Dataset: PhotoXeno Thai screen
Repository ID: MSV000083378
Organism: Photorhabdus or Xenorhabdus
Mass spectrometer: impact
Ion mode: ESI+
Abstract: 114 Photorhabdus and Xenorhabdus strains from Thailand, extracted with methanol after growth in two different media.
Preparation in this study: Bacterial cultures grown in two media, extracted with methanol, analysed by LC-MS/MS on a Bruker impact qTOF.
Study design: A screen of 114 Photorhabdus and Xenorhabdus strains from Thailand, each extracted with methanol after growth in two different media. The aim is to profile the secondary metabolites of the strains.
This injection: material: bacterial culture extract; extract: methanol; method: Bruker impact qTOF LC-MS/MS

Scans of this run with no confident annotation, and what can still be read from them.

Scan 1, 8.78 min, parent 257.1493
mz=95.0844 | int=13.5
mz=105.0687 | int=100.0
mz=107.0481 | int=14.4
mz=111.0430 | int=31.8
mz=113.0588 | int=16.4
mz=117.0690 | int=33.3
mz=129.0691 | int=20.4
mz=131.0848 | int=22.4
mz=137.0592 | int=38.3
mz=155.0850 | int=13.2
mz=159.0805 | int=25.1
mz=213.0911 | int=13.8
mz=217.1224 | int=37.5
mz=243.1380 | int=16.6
Ranked ion formulas (unconfirmed): C17H21O2+, score 0.33. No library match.

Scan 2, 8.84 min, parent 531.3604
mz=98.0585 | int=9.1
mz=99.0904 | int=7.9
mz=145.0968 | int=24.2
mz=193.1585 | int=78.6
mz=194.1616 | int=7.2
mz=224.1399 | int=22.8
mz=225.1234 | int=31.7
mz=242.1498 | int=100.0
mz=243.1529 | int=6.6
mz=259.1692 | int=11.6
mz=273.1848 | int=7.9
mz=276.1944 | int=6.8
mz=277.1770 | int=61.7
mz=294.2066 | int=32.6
By mass alone: 99.0904 C5H11N2+. Ranked ion formulas (unconfirmed): C27H51N2O8+, score 0.25. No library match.

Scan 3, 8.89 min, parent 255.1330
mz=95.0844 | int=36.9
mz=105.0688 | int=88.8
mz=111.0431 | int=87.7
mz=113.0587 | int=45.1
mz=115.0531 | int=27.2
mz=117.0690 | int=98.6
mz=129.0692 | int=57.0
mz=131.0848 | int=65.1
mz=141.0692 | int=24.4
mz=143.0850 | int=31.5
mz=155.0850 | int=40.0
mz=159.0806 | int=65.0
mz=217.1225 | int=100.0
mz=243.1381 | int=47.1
Tentative composition C17H19O2+. The call may need more than this one scan. Confidence 0.54.
